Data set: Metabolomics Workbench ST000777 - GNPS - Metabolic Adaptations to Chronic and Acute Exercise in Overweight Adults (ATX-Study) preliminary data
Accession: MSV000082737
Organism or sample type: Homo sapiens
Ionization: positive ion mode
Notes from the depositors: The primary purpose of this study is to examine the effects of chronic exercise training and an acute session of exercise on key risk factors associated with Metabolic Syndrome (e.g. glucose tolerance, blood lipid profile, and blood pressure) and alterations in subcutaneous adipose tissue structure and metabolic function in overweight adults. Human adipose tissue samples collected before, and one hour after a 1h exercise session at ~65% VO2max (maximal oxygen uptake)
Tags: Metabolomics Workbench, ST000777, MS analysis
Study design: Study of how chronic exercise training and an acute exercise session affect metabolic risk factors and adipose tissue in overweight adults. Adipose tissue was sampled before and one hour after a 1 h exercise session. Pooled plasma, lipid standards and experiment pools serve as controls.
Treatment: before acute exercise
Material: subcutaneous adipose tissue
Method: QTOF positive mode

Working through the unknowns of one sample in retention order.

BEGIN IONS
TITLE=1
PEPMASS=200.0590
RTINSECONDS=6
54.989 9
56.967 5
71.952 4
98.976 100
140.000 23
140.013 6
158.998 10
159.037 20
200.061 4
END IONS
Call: Reads as calcium adduct ion (CaC7H14NO3+). (p = 0.58)

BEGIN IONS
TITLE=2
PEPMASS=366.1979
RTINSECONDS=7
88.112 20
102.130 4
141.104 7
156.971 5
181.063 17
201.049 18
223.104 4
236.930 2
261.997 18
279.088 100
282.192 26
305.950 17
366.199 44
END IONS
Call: Low-mass fragments fit 141.104 C7H13N2O+, 88.112 C5H14N+.

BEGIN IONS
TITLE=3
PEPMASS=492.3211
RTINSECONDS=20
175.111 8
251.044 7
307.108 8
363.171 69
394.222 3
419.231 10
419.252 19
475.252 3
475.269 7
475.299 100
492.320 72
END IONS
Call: Tentative formulas, best first: C30H42N3O3+ 0.11. Losses from the precursor: NH3 to 475.299.

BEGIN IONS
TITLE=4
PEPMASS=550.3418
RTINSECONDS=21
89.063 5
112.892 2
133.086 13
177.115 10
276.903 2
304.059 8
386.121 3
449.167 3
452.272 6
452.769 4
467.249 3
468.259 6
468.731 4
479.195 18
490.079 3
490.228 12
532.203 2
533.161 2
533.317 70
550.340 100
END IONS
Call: Tentative formulas, best first: C36H44N3O2+ 0.33. Losses from the precursor: NH3 to 533.317.

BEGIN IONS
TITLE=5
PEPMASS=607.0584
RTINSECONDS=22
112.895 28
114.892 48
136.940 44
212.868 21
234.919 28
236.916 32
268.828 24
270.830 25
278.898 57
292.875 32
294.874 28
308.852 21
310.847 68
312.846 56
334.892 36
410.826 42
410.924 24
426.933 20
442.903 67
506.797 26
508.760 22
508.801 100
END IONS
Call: Reads as inorganic or metal-containing ion. (p = 0.80)

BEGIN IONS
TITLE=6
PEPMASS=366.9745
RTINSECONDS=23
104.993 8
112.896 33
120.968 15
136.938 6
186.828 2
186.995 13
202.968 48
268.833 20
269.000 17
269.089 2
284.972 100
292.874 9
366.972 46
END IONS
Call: Reads as inorganic or metal-containing ion. (p = 0.80)

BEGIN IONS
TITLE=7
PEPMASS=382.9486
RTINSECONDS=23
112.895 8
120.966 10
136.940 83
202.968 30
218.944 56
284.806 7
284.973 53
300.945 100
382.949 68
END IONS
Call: Reads as inorganic or metal-containing ion. (p = 0.80)

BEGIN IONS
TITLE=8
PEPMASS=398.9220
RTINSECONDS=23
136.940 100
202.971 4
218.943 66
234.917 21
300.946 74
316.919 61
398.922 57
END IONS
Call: Reads as inorganic or metal-containing ion. (p = 0.80)

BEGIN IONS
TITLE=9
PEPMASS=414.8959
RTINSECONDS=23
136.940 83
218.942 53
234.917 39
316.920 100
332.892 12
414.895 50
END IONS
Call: Reads as inorganic or metal-containing ion. (p = 0.80)

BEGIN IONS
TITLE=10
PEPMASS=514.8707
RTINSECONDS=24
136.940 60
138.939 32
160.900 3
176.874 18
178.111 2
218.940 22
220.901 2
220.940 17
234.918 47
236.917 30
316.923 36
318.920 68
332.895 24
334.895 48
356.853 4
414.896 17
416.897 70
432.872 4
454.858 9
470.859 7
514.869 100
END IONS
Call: Reads as inorganic or metal-containing ion. (p = 0.80)

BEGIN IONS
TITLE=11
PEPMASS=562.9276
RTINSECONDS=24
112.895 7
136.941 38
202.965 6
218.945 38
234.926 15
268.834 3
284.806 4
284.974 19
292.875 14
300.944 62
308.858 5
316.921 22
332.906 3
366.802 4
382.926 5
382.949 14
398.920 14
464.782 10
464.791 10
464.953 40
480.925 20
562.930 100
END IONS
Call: Reads as inorganic or metal-containing ion. (p = 0.80)

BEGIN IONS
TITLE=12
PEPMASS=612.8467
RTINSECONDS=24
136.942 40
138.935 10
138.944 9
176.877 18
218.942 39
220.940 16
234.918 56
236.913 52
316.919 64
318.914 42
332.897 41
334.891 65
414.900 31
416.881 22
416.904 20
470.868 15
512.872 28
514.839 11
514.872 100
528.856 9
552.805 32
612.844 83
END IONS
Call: Reads as inorganic or metal-containing ion. (p = 0.80)

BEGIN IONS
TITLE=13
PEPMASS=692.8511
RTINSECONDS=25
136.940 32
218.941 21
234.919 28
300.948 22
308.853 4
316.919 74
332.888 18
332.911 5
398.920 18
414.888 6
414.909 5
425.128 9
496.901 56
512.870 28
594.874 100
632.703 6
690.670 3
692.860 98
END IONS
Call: Reads as inorganic or metal-containing ion. (p = 0.80)

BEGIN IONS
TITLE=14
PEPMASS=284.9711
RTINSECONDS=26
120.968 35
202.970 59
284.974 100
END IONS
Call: Reads as inorganic or metal-containing ion. (p = 0.80)

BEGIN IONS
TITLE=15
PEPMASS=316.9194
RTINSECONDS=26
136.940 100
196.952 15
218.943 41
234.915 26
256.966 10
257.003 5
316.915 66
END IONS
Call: Reads as salt cluster ion (C4H9O8PNaK2+). (p = 0.97)

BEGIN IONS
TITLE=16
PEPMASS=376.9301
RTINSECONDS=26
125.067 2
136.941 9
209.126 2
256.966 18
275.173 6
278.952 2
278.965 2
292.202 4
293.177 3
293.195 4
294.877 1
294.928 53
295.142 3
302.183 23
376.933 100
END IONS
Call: Reads as inorganic or metal-containing ion. (p = 0.80)

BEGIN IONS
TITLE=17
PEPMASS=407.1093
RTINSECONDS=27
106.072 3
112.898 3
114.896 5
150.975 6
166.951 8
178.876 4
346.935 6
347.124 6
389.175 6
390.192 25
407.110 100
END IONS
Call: Tentative composition C21H20NaO7+.

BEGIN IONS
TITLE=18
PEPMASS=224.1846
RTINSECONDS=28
59.053 6
73.067 54
117.090 9
128.059 4
129.066 6
131.107 23 C7H15O2+
143.088 6
147.082 5
149.025 5
150.029 3
189.134 3
207.089 5
207.159 100 C10H23O4+
END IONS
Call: Ion C10H26NO4+, likely [M+NH4]+ of C10H22O4; structure open. (p = 0.77).
Possible structures for C10H22O4 [M+NH4]+ (probability): 3-[3-(3-methoxypropoxy)propoxy]propan-1-ol, COCCCOCCCOCCCO, p=0.14; COCC(C)OCC(C)OCC(C)O, p=0.10; not listed, p=0.76

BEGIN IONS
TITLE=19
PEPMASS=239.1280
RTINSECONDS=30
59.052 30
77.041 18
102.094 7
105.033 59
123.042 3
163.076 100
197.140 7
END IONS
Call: Tentative formulas, best first: C13H19O4+ 0.29.

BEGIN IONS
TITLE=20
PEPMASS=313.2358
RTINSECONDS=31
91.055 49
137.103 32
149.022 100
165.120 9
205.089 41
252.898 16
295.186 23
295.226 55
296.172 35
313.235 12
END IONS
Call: Losses from the precursor: H2O to 295.226. Low-mass fragments fit 91.055 C7H7+.

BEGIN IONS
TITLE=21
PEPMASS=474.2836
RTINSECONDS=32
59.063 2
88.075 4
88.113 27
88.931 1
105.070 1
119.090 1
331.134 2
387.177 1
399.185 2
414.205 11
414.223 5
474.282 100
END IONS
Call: Low-mass fragments fit 88.113 C5H14N+, 88.075 C4H10NO+.

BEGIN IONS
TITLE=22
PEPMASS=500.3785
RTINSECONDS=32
59.053 7
105.072 12
114.090 2
117.090 17 C6H13O2+
119.044 6
121.068 13
157.120 6
175.132 17 C9H19O3+
233.173 27 C12H25O4+
320.045 5
387.177 46
465.339 3 C24H49O8+
483.336 27
483.353 66 C24H51O9+
500.379 100 C24H54NO9+ (precursor)
END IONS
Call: [M+NH4]+ of C24H50O9; best candidate, uncertain: PPG (8), CC(O)COC(C)COC(C)COC(C)COC(C)COC(C)COC(C)COC(C)CO. Likely class: Organooxygen compounds. (p = 0.68).
Possible structures for C24H50O9 [M+NH4]+ (probability): PPG (8), CC(O)COC(C)COC(C)COC(C)COC(C)COC(C)COC(C)COC(C)CO, p=0.68; CC(O)COC(C)COC(C)COC(C)COCC(C)OCC(C)OCC(C)OCC(C)O, p=0.08; OCCCOCCCOCCCOCCCOCCCOCCCOCCCOCCCO, p=0.04; not listed, p=0.20
